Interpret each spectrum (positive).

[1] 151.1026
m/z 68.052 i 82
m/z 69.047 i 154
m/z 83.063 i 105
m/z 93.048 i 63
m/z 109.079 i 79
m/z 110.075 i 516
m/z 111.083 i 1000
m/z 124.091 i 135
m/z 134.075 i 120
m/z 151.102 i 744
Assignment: Mass differences fit NH3 to 134.075, HCN to 124.091. tR 9.6 min.

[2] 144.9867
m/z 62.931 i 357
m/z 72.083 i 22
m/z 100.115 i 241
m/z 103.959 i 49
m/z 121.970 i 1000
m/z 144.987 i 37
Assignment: Likely inorganic or metal-containing ion. (p = 0.80). tR 9.9 min.

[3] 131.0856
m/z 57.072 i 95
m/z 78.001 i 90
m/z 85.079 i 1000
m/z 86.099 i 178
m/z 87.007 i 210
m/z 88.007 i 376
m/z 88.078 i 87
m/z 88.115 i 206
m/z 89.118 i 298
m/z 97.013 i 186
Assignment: Ion formula probably C10H11+. May be an in-source fragment. tR 9.7 min.

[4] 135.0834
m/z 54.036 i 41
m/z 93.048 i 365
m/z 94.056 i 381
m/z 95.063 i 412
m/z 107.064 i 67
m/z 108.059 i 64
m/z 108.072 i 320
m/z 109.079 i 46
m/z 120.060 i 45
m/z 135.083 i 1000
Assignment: Mass differences fit HCN to 108.072. tR 10.0 min.

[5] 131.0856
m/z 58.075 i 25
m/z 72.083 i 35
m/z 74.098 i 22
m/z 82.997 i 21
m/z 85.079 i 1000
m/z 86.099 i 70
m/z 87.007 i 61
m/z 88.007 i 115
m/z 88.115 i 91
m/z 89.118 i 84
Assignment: Ion formula probably C10H11+. May be an in-source fragment. tR 9.8 min.

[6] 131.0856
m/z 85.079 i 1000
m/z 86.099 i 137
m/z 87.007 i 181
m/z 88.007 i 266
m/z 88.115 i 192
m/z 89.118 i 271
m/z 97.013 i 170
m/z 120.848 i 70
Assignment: Ion formula probably C10H11+. May be an in-source fragment. tR 9.9 min.

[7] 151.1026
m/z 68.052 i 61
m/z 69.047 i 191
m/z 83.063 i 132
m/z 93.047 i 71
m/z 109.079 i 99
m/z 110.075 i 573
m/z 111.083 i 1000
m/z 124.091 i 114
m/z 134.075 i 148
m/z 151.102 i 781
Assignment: Mass differences fit NH3 to 134.075, HCN to 124.091. tR 9.7 min.

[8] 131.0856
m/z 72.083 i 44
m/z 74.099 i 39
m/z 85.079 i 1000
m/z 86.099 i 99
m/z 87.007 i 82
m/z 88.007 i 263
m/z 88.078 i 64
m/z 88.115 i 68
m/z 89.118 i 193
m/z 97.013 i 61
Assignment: Ion formula probably C10H11+. May be an in-source fragment. tR 9.8 min.

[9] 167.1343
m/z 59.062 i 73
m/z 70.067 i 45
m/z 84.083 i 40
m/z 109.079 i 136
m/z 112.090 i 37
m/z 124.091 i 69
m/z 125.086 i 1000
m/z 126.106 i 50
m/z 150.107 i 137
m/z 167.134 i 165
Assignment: Mass differences fit NH3 to 150.107, C3H6 to 125.086. tR 9.8 min.

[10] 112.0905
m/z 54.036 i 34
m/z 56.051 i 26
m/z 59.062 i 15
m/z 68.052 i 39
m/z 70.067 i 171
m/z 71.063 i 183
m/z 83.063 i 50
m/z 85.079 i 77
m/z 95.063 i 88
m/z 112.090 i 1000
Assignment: Mass differences fit NH3 to 95.063, HCN to 85.079. tR 9.8 min.

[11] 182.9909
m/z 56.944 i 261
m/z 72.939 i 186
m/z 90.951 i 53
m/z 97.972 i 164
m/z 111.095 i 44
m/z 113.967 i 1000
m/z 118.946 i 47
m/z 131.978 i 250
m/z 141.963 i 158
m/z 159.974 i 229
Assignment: Likely inorganic or metal-containing ion. (p = 0.80). tR 9.6 min.

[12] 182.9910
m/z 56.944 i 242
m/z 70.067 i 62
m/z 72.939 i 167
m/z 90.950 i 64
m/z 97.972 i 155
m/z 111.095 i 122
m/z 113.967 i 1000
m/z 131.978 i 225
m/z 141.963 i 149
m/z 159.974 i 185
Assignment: Likely inorganic or metal-containing ion. (p = 0.80). tR 9.9 min.

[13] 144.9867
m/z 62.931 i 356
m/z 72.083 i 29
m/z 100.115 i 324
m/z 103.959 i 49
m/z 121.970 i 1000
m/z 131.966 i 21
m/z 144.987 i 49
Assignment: Likely inorganic or metal-containing ion. (p = 0.80). tR 9.7 min.

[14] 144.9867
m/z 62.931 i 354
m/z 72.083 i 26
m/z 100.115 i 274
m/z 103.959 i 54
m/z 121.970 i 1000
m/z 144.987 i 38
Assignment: Likely inorganic or metal-containing ion. (p = 0.80). tR 9.9 min.

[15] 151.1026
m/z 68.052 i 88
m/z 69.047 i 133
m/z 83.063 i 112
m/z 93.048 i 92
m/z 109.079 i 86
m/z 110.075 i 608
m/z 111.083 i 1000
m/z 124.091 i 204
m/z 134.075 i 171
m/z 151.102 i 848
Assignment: Mass differences fit NH3 to 134.075, HCN to 124.091. tR 9.9 min.

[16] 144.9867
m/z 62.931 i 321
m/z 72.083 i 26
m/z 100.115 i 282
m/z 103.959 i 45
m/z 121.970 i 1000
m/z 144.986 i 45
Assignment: Likely inorganic or metal-containing ion. (p = 0.80). tR 9.8 min.

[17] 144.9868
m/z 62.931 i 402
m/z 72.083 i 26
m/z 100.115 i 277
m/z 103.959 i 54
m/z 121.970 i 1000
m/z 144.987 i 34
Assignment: Likely inorganic or metal-containing ion. (p = 0.80). tR 10.0 min.

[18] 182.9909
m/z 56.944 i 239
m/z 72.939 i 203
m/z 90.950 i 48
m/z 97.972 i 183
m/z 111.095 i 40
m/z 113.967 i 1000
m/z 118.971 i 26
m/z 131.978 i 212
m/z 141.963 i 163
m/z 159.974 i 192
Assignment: Likely inorganic or metal-containing ion. (p = 0.80). tR 9.9 min.

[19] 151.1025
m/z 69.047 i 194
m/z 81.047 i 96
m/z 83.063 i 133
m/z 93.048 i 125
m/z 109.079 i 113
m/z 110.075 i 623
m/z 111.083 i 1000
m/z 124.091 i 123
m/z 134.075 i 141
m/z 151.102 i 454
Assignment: Mass differences fit NH3 to 134.075, HCN to 124.091. tR 10.0 min.

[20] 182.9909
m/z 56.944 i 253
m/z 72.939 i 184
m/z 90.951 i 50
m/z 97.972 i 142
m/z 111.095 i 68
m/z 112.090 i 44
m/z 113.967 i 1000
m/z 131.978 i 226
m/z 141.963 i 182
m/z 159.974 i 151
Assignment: Likely inorganic or metal-containing ion. This scan alone may not settle the call. (p = 0.78). tR 9.7 min.

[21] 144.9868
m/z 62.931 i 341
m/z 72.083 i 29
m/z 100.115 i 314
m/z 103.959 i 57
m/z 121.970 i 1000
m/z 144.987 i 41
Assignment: Likely inorganic or metal-containing ion. (p = 0.80). tR 9.7 min.

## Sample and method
Sample origin: Mus musculus
Mass spectrometer: Q Exactive
Study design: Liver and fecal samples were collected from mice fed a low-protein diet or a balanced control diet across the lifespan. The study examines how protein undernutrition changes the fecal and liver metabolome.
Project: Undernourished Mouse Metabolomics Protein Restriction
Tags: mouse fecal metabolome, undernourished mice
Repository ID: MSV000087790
